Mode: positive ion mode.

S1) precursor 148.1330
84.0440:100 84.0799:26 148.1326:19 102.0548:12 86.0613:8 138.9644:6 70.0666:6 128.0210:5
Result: Ion formula probably C7H18NO2+. Much of the strong signal is not assigned to this ion. It comes off at 0.3 min.

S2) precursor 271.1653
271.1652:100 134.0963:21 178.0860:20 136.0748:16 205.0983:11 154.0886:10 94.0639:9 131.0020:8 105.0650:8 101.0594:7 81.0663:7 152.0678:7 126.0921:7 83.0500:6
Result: C13H23N2O4+; most likely C13H22N2O4 as [M+H]+. No structure assigned. This scan alone may not settle the call. Confidence 0.73. It comes off at 2.3 min.
Fragment ions: 271.1652 = C13H23N2O4+ (precursor) | 178.0860 = C10H12NO2+ (loss of C3H11NO2) | 136.0748 = C8H10NO+ (loss of C5H13NO3) | 134.0963 = C9H12N+ (loss of C4H11NO4) | 126.0921 = C7H12NO+ (loss of C6H11NO3) | 105.0650 = C3H9N2O2+ (loss of C10H14O2) | 101.0594 = C5H9O2+ (loss of C8H14N2O2) | 83.0500 = C5H7O+ (loss of C8H16N2O3)

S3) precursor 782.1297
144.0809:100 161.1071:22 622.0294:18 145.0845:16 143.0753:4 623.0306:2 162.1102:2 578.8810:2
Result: Low-mass fragments fit 161.1071 C10H13N2+, 144.0809 C10H10N+. Formula: undetermined. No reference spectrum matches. It comes off at 1.4 min.

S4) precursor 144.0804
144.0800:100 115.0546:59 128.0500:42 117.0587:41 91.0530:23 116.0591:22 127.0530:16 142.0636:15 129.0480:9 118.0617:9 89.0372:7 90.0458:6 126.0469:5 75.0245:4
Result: Ion formula C10H10N+; adduct and structure open. This scan alone may not settle the call. It comes off at 1.4 min.

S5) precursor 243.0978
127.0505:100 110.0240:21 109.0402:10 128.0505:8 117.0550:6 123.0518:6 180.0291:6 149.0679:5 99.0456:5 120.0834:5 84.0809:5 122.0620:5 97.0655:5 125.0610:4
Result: Likely Thymidine, Cc1cn(C2CC(O)C(CO)O2)c(=O)[nH]c1=O (C10H14N2O5, [M+H]+). Class: Pyrimidine nucleosides. Confidence 0.73. It comes off at 0.6 min.
Fragment ions: 180.0291 = C8H6NO4+ (loss of C2H9NO) | 127.0505 = C5H7N2O2+ (piece *n1cc(C)c(=O)[nH]c1=O) | 117.0550 = C5H9O3+ (piece *C1CC(O)C(CO)O1) | 110.0240 = C5H4NO2+ (loss of C5H11NO3) | 109.0402 = C5H5N2O+ (loss of C5H10O4) | 97.0655 = C6H9O+ (loss of C4H6N2O4) | 84.0809 = C5H10N+ (loss of C5H5NO5)
Structure candidates for C10H14N2O5 [M+H]+, most likely first: Thymidine, Cc1cn(C2CC(O)C(CO)O2)c(=O)[nH]c1=O, p=73% | CC=C1C(=O)NC(=O)N1C1CC(O)C(CO)O1, p=4% | none of these, p=23%

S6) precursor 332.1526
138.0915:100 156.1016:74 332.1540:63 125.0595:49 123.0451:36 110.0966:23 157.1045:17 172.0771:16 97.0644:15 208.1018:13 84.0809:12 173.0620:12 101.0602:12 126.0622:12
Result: Ion formula probably C15H26NO5S+. Confidence 0.71. It comes off at 2.4 min.
Fragment ions: 332.1540 = C15H26NO5S+ (precursor) | 173.0620 = C8H13O2S+ (loss of C7H13NO3) | 156.1016 = C8H14NO2+ (loss of C7H12O3S) | 138.0915 = C8H12NO+ (loss of C7H14O4S) | 125.0595 = C7H9O2+ | 110.0966 = C7H12N+ | 101.0602 = C5H9O2+ | 97.0644 = C6H9O+ | 84.0809 = C5H10N+

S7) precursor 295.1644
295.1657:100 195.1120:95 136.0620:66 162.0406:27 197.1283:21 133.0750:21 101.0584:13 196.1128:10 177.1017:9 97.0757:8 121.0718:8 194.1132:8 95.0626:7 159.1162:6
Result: Ion formula probably C15H23N2O4+. This scan alone may not settle the call. Confidence 0.79. It comes off at 2.5 min.
Fragment ions: 295.1657 = C15H23N2O4+ (precursor) | 197.1283 = C10H17N2O2+ (loss of C5H6O2) | 195.1120 = C10H15N2O2+ (loss of C5H8O2) | 177.1017 = C10H13N2O+ (loss of C5H10O3) | 159.1162 = C12H15+ (loss of C3H8N2O4) | 136.0620 = C7H8N2O+• | 133.0750 = C8H9N2+ (loss of C7H14O4) | 97.0757 = C5H9N2+ (loss of C10H14O4)

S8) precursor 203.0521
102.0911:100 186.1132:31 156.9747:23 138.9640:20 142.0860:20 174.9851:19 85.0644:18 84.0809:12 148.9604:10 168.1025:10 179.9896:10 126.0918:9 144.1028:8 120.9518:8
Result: Reads as inorganic or metal-containing ion. This scan alone may not settle the call. Confidence 0.78. It comes off at 0.2 min.

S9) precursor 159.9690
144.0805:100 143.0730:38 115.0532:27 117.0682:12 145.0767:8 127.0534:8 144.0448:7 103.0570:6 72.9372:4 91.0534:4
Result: Formula: undetermined. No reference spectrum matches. It comes off at 1.4 min.

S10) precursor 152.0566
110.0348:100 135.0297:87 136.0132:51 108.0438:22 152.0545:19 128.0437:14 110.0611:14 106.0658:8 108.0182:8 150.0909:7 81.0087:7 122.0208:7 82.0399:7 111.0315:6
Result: Ion formula C5H6N5O+; adduct and structure open. Class: Imidazopyrimidines. This scan alone may not settle the call. Confidence 0.98. It comes off at 0.4 min.
Fragment ions: 135.0297 = C5H3N4O+ (loss of NH3) | 110.0348 = C4H4N3O+ (loss of CH2N2) | 108.0438 = C4H4N4+• | 108.0182 = C4H2N3O+ (loss of CH4N2) | 82.0399 = C3H4N3+ (loss of C2H2N2O) | 81.0087 = C3HN2O+ (loss of C2H5N3)

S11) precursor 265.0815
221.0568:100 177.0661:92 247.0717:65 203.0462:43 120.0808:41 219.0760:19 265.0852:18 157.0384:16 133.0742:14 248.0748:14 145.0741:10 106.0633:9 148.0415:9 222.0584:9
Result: Precursor loses H2O to 247.0717, CH2O2 to 219.0760. Low-mass fragments fit 120.0808 C8H10N+. Formula: undetermined. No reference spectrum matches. It comes off at 2.5 min.

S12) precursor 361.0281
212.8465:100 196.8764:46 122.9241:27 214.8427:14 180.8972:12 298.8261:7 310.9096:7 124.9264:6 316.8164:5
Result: Reads as inorganic or metal-containing ion. Confidence 0.80. It comes off at 0.2 min.

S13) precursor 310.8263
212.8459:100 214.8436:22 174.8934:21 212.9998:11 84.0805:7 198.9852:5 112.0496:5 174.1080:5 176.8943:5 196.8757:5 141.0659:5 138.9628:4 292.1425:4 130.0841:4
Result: Reads as inorganic or metal-containing ion. Confidence 0.80. It comes off at 0.2 min.

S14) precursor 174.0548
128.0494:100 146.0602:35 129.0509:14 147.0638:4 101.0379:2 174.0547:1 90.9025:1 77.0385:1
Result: Tentatively 2-quinolinecarboxylic acid, O=C(O)c1ccc2ccccc2n1 (C10H7NO2, [M+H]+). Confidence 0.64. It comes off at 1.4 min.
Fragment ions: 174.0547 = C10H8NO2+ (precursor) | 146.0602 = C9H8NO+ (loss of CO) | 128.0494 = C9H6N+ (loss of CH2O2)
Structure candidates for C10H7NO2 [M+H]+, most likely first: 2-quinolinecarboxylic acid, O=C(O)c1ccc2ccccc2n1, p=64% | none of these, p=36%

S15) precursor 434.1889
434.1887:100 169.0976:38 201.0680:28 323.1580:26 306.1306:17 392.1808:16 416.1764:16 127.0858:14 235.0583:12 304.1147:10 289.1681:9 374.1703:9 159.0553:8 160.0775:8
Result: Precursor loses H2O to 416.1764. Formula: undetermined. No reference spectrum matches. It comes off at 0.5 min.

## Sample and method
Organism or sample type: Ceratotherium simum simum
MS platform: maXis
Preparation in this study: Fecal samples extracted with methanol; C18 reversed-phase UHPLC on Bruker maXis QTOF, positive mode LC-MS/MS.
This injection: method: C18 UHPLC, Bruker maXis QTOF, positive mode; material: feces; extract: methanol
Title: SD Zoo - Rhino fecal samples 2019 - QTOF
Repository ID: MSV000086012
